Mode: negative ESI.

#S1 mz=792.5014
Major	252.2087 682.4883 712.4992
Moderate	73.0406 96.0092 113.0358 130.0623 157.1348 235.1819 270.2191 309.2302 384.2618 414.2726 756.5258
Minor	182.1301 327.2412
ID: Ion C37H71ClN7O9-, likely [M+Cl]- of C37H71N7O9; structure open. Another ion of the same compound would help confirm this. (p = 0.83).
Fragment ions: 756.5258 = C37H70N7O9-; 414.2726 = C19H36N5O5-; 384.2618 = C18H34N5O4-; 309.2302 = C16H29N4O2-; 270.2191 = C14H28N3O2-; 252.2087 = C14H26N3O-; 235.1819 = C14H23N2O-; 182.1301 = C9H16N3O-; 157.1348 = C8H17N2O-; 130.0623 = C4H8N3O2-; 113.0358 = C4H5N2O2-; 96.0092 = C4H2NO2-; 73.0406 = C2H5N2O-

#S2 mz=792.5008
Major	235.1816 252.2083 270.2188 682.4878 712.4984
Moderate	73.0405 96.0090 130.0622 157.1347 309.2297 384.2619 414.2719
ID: Ion C37H71ClN7O9-, likely [M+Cl]- of C37H71N7O9; structure open. Another ion of the same compound would help confirm this. (p = 0.80).
Fragment ions: 384.2619 = C18H34N5O4-; 309.2297 = C16H29N4O2-; 270.2188 = C14H28N3O2-; 252.2083 = C14H26N3O-; 235.1816 = C14H23N2O-; 157.1347 = C8H17N2O-; 130.0622 = C4H8N3O2-; 96.0090 = C4H2NO2-; 73.0405 = C2H5N2O-

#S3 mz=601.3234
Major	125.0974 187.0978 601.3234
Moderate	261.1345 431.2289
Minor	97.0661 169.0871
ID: Tentative composition C30H49O12-.
Fragment ions: 601.3234 = C30H49O12- precursor; 431.2289 = C21H35O9-; 261.1345 = C12H21O6-; 187.0978 = C9H15O4-; 125.0974 = C8H13O-

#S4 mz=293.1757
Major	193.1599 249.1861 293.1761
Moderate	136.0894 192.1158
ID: Ion C17H25O4-, likely [M-H]- of C17H26O4; structure open. (p = 0.82).
Fragment ions: 293.1761 = C17H25O4- precursor; 249.1861 = C16H25O2-; 193.1599 = C13H21O-; 192.1158 = C12H16O2-•; 136.0894 = C9H12O-•

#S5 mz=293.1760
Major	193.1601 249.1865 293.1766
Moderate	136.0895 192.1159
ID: Ion C17H25O4-, likely [M-H]- of C17H26O4; structure open. (p = 0.82).
Fragment ions: 293.1766 = C17H25O4- precursor; 249.1865 = C16H25O2-; 193.1601 = C13H21O-; 192.1159 = C12H16O2-•; 136.0895 = C9H12O-•

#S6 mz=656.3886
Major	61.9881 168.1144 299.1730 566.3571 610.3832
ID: Tentative composition C31H54N5O10-. Another ion of the same compound would help confirm this. (p = 0.82).
Fragment ions: 610.3832 = C30H52N5O8-; 566.3571 = C28H48N5O7-; 299.1730 = C13H23N4O4-; 168.1144 = C8H14N3O-

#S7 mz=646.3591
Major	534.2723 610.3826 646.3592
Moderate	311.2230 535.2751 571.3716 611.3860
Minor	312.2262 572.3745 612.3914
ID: Ion C30H53ClN5O8-, likely [M+Cl]- of C30H53N5O8; structure open. Class: Peptidomimetics. This scan alone may not settle the call. (p = 0.83).
Fragment ions: 646.3592 = C30H53ClN5O8- precursor; 610.3826 = C30H52N5O8-; 571.3716 = C28H51N4O8-; 534.2723 = C25H43ClN2O8-•

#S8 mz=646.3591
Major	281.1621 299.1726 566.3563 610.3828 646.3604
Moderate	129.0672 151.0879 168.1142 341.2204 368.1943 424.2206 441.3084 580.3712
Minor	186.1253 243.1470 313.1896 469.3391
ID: Ion C30H53ClN5O8-, likely [M+Cl]- of C30H53N5O8; structure open. (p = 0.90).
Fragment ions: 646.3604 = C30H53ClN5O8- precursor; 610.3828 = C30H52N5O8-; 580.3712 = C29H50N5O7-; 469.3391 = C24H45N4O5-; 441.3084 = C22H41N4O5-; 424.2206 = C19H30N5O6-; 368.1943 = C16H26N5O5-; 313.1896 = C13H30ClN2O4-; 299.1726 = C13H23N4O4-; 281.1621 = C13H21N4O3-; 243.1470 = C10H19N4O3-; 186.1253 = C8H16N3O2-; 168.1142 = C8H14N3O-; 151.0879 = C8H11N2O-; 129.0672 = C5H9N2O2-

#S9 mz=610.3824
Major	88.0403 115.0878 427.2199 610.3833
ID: Ion C30H52N5O8-, likely [M-H]- of C30H53N5O8; structure open. (p = 0.79).
Fragment ions: 610.3833 = C30H52N5O8- precursor; 427.2199 = C19H31N4O7-; 115.0878 = C5H11N2O-; 88.0403 = C3H6NO2-

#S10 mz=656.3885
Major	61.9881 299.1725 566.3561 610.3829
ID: Tentative composition C31H54N5O10-. (p = 0.81).
Fragment ions: 610.3829 = C30H52N5O8-; 566.3561 = C28H48N5O7-; 299.1725 = C13H23N4O4-

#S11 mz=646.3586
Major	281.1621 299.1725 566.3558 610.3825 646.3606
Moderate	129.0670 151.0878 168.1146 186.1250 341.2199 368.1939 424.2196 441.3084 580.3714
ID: Ion C30H53ClN5O8-, likely [M+Cl]- of C30H53N5O8; structure open. Class: Peptidomimetics. (p = 0.90).
Fragment ions: 646.3606 = C30H53ClN5O8- precursor; 610.3825 = C30H52N5O8-; 580.3714 = C29H50N5O7-; 566.3558 = C28H48N5O7-; 441.3084 = C22H41N4O5-; 424.2196 = C19H30N5O6-; 368.1939 = C16H26N5O5-; 341.2199 = C16H29N4O4-; 299.1725 = C13H23N4O4-; 281.1621 = C13H21N4O3-; 186.1250 = C8H16N3O2-; 168.1146 = C8H14N3O-; 151.0878 = C8H11N2O-; 129.0670 = C5H9N2O2-

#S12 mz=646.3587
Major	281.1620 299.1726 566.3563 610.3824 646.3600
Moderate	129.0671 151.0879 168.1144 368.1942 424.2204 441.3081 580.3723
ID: Ion C30H53ClN5O8-, likely [M+Cl]- of C30H53N5O8; structure open. Class: Peptidomimetics. (p = 0.90).
Fragment ions: 646.3600 = C30H53ClN5O8- precursor; 610.3824 = C30H52N5O8-; 580.3723 = C29H50N5O7-; 566.3563 = C28H48N5O7-; 441.3081 = C22H41N4O5-; 424.2204 = C19H30N5O6-; 368.1942 = C16H26N5O5-; 299.1726 = C13H23N4O4-; 281.1620 = C13H21N4O3-; 168.1144 = C8H14N3O-; 151.0879 = C8H11N2O-; 129.0671 = C5H9N2O2-

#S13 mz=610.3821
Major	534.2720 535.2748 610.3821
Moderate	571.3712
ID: Tentative composition C30H52N5O8-. This scan alone may not settle the call.

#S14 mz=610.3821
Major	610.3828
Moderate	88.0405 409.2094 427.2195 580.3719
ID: Ion C30H52N5O8-, likely [M-H]- of C30H53N5O8; structure open. (p = 0.80).
Fragment ions: 610.3828 = C30H52N5O8- precursor; 580.3719 = C29H50N5O7-; 427.2195 = C19H31N4O7-; 409.2094 = C19H29N4O6-; 88.0405 = C3H6NO2-

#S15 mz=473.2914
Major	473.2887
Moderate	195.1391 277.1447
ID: Tentative composition C28H41O6-. (p = 0.81).
Fragment ions: 473.2887 = C28H41O6- precursor; 277.1447 = C16H21O4-; 195.1391 = C12H19O2-

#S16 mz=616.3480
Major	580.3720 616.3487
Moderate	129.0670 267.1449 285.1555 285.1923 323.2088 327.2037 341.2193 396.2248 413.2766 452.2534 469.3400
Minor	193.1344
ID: Ion C29H51ClN5O7-, likely [M+Cl]- of C29H51N5O7; structure open. (p = 0.79).
Fragment ions: 616.3487 = C29H51ClN5O7- precursor; 580.3720 = C29H50N5O7-; 469.3400 = C24H45N4O5-; 452.2534 = C20H39ClN3O6-; 413.2766 = C20H37N4O5-; 396.2248 = C18H30N5O5-; 341.2193 = C16H29N4O4-; 327.2037 = C15H27N4O4-; 323.2088 = C16H27N4O3-; 267.1449 = C11H23O7-; 193.1344 = C11H17N2O-; 129.0670 = C5H9N2O2-

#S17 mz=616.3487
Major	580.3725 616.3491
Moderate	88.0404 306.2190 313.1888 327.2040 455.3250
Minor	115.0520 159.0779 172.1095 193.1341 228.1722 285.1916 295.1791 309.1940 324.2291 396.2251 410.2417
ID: Tentative composition C29H51ClN5O7-. (p = 0.68).
Fragment ions: 616.3491 = C29H51ClN5O7- precursor; 580.3725 = C29H50N5O7-; 327.2040 = C15H27N4O4-; 313.1888 = C14H25N4O4-; 306.2190 = C17H28N3O2-; 88.0404 = C3H6NO2-

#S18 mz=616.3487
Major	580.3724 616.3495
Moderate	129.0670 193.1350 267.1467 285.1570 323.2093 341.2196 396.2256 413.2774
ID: Ion C29H51ClN5O7-, likely [M+Cl]- of C29H51N5O7; structure open. (p = 0.79).
Fragment ions: 616.3495 = C29H51ClN5O7- precursor; 580.3724 = C29H50N5O7-; 413.2774 = C20H37N4O5-; 396.2256 = C18H30N5O5-; 341.2196 = C16H29N4O4-; 323.2093 = C16H27N4O3-; 285.1570 = C12H21N4O4-; 267.1467 = C12H19N4O3-; 193.1350 = C11H17N2O-; 129.0670 = C5H9N2O2-

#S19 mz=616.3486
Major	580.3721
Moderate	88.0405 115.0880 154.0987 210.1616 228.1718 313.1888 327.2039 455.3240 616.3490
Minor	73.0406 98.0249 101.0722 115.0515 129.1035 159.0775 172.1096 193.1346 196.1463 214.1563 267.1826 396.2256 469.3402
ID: Tentative composition C29H51ClN5O7-. (p = 0.68).
Fragment ions: 616.3490 = C29H51ClN5O7- precursor; 580.3721 = C29H50N5O7-; 455.3240 = C23H43N4O5-; 327.2039 = C15H27N4O4-; 313.1888 = C14H25N4O4-; 228.1718 = C11H22N3O2-; 210.1616 = C11H20N3O-; 193.1346 = C11H17N2O-; 154.0987 = C7H12N3O-; 115.0880 = C5H11N2O-; 88.0405 = C3H6NO2-
